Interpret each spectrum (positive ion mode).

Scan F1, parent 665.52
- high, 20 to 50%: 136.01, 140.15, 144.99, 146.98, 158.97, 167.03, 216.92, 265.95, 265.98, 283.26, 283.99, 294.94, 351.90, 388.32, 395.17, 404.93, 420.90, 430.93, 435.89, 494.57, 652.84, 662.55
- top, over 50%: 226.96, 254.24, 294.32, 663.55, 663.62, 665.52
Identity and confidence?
Likely inorganic or metal-containing ion. tR 698 s.

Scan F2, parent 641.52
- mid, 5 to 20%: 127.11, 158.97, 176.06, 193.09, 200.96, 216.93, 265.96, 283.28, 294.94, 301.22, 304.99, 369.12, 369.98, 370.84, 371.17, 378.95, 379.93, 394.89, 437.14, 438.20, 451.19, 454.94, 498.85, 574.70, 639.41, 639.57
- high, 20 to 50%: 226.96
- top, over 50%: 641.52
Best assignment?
Likely inorganic or metal-containing ion. tR 704 s.

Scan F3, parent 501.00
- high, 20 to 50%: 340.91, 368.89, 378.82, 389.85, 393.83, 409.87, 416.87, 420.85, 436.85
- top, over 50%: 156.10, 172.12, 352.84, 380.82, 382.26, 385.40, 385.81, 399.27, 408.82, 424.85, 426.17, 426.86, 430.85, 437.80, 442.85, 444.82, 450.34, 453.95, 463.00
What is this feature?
Likely inorganic or metal-containing ion. tR 818 s.

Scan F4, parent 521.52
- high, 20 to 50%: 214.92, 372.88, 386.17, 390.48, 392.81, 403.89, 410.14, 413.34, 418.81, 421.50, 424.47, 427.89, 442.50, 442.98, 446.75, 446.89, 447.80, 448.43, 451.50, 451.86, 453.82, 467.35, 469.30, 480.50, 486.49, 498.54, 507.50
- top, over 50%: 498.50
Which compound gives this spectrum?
Likely inorganic or metal-containing ion. tR 802 s.

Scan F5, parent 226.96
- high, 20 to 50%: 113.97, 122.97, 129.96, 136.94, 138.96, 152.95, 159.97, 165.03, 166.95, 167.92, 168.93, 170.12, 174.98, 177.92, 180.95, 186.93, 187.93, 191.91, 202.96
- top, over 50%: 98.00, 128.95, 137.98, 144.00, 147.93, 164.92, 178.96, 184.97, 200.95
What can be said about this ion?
Likely inorganic or metal-containing ion. tR 832 s.

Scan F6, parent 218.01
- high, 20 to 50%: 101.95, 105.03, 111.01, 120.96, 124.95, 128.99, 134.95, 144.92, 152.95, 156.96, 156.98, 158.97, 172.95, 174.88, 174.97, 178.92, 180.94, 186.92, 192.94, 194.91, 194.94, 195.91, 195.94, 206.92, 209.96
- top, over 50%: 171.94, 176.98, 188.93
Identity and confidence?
Likely inorganic or metal-containing ion. tR 837 s.

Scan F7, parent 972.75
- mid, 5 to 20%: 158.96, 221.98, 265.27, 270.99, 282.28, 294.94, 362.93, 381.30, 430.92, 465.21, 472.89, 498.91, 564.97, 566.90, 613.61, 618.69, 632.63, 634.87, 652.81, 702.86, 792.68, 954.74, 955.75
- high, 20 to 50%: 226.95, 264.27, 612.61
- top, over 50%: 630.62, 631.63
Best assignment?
Ion formula probably C54H102NO13+. A better scan would help confirm this. tR 746 s.

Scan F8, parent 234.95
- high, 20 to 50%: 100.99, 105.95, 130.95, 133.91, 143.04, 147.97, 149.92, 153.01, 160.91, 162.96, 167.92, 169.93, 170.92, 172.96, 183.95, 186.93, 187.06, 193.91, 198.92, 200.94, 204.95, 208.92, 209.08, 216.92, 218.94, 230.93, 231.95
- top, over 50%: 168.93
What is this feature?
Likely inorganic or metal-containing ion. tR 840 s.

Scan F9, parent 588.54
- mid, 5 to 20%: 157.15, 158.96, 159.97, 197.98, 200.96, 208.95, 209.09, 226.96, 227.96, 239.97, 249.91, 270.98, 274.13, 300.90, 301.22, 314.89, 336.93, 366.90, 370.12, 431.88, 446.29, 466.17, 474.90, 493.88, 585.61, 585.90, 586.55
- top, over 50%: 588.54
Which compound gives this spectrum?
Likely inorganic or metal-containing ion. tR 723 s.

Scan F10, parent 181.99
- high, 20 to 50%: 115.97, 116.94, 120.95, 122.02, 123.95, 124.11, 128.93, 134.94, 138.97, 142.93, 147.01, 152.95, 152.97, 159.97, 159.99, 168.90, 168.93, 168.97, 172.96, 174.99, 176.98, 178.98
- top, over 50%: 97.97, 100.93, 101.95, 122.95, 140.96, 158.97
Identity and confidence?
Likely inorganic or metal-containing ion. tR 809 s.

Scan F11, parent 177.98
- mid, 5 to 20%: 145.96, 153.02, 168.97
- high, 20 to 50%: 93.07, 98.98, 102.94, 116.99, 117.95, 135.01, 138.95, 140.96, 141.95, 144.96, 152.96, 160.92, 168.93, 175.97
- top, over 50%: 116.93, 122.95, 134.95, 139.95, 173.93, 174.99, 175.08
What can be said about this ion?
Likely inorganic or metal-containing ion. tR 826 s.

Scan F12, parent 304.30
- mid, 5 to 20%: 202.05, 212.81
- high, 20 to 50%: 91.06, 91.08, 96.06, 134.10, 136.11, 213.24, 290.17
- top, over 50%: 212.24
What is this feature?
Ion formula probably C21H38N+. tR 671 s.

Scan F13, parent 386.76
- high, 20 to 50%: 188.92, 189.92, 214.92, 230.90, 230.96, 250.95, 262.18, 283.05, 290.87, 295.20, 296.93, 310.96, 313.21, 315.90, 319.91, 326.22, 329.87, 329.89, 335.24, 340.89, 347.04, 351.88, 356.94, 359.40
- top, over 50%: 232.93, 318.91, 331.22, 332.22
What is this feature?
Likely inorganic or metal-containing ion. tR 800 s.

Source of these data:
Organism or sample type: Homo sapiens
Instrument: maXis
Preparation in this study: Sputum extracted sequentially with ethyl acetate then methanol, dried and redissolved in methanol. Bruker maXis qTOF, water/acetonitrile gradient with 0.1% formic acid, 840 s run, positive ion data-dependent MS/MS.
Sample metadata: extract: ethyl acetate then methanol; material: sputum; method: Bruker maXis qTOF, positive mode, LC-MS/MS; clinical group: cystic fibrosis
Project: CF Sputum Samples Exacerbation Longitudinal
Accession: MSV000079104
